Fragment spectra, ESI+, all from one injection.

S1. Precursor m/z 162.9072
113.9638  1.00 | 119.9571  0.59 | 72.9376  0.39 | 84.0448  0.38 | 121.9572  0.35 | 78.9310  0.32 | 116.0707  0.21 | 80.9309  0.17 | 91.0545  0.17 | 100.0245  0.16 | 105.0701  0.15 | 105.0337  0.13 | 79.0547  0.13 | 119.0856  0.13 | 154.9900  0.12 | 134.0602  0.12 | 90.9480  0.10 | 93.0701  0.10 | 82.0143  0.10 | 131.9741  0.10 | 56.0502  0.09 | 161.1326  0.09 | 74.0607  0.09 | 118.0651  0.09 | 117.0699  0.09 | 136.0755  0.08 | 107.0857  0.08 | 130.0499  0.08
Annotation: Unassigned. Retention 5.8 min.

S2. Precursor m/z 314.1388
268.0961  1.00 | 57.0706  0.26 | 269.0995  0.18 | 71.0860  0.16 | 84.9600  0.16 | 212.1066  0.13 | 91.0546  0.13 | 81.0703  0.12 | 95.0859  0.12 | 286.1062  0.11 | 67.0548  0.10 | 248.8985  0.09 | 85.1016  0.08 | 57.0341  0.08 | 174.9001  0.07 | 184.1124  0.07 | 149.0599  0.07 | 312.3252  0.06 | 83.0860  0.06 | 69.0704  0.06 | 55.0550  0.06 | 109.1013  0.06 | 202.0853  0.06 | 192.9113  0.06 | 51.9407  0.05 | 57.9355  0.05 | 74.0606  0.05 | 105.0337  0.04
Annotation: Ion formula C18H20NO4+; adduct and structure open. Retention 5.8 min.

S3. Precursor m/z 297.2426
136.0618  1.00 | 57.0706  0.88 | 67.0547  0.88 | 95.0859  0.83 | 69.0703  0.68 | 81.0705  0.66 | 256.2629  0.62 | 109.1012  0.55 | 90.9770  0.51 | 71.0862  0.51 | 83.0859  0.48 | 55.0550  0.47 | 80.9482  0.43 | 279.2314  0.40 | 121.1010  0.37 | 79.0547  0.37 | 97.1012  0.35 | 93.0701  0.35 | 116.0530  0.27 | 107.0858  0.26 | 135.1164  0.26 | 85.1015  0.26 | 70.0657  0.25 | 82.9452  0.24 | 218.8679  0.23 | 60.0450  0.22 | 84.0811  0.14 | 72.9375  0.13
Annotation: Mass differences fit H2O to 279.2314. Low-mass fragments fit 121.1010 C9H13+, 109.1012 C8H13+, 107.0858 C8H11+, 97.1012 C7H13+, 95.0859 C7H11+, 93.0701 C7H9+, 85.1015 C6H13+, 84.0811 C5H10N+, 83.0859 C6H11+, 81.0705 C6H9+, 79.0547 C6H7+, 71.0862 C5H11+, 70.0657 C4H8N+, 69.0703 C5H9+, 67.0547 C5H7+, 60.0450 C2H6NO+. Retention 5.8 min.

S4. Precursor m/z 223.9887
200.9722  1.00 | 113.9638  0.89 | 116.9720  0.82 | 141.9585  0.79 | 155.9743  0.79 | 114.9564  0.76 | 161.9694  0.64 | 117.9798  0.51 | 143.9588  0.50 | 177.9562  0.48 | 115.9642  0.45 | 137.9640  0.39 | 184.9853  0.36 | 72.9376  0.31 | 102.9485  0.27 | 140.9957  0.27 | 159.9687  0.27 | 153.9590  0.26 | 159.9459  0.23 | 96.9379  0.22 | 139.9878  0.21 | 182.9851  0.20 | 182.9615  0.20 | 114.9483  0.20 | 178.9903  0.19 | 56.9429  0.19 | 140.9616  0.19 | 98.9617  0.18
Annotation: Reads as inorganic or metal-containing ion. Confidence 0.80. Retention 5.8 min.

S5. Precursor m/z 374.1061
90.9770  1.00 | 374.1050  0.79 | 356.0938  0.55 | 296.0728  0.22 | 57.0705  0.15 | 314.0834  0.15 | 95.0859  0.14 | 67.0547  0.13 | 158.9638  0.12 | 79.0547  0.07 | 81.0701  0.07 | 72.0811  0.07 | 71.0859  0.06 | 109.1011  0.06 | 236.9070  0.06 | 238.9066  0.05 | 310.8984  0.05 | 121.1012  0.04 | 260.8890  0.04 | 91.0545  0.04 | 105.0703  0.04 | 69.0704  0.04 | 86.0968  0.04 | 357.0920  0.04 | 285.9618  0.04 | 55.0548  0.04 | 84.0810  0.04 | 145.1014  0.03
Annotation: C13H21NNaO10+; most likely C13H21NO10 as [M+Na]+. No structure assigned. Retention 5.8 min.

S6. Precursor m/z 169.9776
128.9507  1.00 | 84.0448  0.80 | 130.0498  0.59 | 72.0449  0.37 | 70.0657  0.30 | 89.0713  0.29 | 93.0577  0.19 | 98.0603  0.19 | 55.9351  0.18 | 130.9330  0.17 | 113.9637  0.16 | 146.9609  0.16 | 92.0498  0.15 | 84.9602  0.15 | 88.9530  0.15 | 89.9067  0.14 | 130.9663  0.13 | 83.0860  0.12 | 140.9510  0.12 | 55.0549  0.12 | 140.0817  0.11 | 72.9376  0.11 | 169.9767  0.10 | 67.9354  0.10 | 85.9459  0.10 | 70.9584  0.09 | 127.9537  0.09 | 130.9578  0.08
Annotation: Reads as inorganic or metal-containing ion. This scan alone may not settle the call. Confidence 0.78. Retention 5.8 min.

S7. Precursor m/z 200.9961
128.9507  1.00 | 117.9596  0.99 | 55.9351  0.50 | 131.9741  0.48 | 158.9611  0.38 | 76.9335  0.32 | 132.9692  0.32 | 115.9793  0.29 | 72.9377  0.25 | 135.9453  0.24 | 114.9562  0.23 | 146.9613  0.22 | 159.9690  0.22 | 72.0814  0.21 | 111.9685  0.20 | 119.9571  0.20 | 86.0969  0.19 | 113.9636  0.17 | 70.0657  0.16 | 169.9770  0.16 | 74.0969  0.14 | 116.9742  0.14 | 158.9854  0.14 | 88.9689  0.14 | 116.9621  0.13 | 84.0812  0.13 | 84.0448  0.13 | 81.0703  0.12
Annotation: Reads as inorganic or metal-containing ion. Confidence 0.80. Retention 5.9 min.

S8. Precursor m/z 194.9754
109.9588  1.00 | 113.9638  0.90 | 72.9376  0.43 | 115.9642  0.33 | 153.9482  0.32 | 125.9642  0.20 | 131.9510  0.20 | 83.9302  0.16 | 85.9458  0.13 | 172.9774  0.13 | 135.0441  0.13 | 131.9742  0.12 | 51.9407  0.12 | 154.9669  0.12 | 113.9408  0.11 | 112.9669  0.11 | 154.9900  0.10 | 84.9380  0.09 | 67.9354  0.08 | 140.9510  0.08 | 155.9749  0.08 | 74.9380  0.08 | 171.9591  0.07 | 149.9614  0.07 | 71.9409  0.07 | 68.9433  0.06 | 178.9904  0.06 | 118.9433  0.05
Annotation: Reads as inorganic or metal-containing ion. Confidence 0.80. Retention 5.9 min.

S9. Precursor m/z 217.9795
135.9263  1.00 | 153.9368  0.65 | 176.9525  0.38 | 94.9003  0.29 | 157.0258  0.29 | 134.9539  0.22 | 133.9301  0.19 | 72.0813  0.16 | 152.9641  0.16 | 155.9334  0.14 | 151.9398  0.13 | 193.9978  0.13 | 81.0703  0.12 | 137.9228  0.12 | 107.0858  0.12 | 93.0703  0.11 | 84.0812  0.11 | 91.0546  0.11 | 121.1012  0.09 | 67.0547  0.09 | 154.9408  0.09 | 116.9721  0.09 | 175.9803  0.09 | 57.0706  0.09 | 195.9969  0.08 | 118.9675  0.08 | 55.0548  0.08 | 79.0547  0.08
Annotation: Unassigned. Retention 5.9 min.

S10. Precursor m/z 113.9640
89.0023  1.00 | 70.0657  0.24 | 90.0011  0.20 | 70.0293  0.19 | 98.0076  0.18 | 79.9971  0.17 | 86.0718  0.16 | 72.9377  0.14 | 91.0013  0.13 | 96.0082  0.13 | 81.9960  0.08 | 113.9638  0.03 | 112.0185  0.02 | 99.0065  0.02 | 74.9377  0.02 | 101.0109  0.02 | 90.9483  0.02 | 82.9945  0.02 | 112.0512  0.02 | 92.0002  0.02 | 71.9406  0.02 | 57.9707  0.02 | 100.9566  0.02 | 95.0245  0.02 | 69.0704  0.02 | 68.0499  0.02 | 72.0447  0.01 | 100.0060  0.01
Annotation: Unassigned. Retention 5.9 min.

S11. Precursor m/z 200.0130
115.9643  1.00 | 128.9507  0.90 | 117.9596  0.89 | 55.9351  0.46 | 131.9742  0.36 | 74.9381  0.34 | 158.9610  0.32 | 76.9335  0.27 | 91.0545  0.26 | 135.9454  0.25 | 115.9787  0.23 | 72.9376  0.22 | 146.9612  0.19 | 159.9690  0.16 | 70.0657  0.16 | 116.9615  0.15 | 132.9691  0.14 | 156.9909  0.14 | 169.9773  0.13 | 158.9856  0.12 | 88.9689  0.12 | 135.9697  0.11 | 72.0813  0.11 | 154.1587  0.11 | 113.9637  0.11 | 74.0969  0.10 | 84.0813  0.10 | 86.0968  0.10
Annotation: Reads as inorganic or metal-containing ion. Confidence 0.80. Retention 5.9 min.

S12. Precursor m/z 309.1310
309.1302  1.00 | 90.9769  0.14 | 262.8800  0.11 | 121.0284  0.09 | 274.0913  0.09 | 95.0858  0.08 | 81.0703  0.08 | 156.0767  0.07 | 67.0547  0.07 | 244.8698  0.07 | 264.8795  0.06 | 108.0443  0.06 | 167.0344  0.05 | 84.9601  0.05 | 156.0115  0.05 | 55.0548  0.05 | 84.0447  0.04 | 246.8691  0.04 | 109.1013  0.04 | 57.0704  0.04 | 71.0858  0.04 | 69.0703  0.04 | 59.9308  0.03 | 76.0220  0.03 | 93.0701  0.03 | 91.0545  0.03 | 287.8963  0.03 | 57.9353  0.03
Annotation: Tentative composition C14H22NaO6+. This spectrum alone may not be enough to confirm it. Retention 5.9 min.

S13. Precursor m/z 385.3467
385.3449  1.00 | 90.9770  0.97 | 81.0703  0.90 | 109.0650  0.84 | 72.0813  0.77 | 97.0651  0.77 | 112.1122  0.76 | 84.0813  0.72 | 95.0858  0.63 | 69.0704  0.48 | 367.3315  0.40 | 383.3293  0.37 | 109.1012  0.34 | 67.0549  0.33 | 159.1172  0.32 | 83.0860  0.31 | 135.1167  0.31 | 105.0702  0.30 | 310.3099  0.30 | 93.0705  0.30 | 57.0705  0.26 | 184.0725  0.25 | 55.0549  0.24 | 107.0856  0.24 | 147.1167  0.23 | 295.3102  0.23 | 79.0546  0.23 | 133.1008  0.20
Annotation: Low-mass fragments fit 159.1172 C12H15+, 147.1167 C11H15+, 135.1167 C10H15+, 112.1122 C7H14N+, 109.1012 C8H13+, 109.0650 C7H9O+, 107.0856 C8H11+, 105.0702 C8H9+, 97.0651 C6H9O+, 95.0858 C7H11+, 93.0705 C7H9+, 84.0813 C5H10N+, 83.0860 C6H11+, 81.0703 C6H9+, 79.0546 C6H7+, 72.0813 C4H10N+, 69.0704 C5H9+, 67.0549 C5H7+, 57.0705 C4H9+. Retention 5.9 min.

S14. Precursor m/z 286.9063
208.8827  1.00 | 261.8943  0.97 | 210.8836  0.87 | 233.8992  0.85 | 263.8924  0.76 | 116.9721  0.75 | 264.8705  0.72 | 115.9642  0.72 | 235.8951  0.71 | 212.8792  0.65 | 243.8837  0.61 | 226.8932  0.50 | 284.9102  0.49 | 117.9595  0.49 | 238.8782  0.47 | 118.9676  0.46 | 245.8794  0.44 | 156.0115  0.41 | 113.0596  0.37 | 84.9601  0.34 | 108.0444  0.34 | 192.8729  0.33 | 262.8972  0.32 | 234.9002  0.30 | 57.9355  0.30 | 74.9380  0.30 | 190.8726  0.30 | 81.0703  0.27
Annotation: Reads as inorganic or metal-containing ion. Confidence 0.80. Retention 5.9 min.

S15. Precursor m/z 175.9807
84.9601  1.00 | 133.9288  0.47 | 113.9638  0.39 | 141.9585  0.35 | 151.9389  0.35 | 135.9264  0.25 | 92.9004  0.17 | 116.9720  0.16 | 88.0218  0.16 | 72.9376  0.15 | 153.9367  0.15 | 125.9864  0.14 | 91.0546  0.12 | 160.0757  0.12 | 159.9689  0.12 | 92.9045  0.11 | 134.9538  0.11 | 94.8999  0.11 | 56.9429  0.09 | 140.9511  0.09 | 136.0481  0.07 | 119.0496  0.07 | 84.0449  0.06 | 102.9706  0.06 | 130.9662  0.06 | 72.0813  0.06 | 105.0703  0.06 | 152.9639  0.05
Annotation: Reads as inorganic or metal-containing ion. Confidence 0.80. Retention 5.9 min.

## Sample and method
Instrument: Q Exactive Plus
This injection: run type: standard; method: C8 reverse phase, positive mode ddMS2, Q Exactive Plus
Project: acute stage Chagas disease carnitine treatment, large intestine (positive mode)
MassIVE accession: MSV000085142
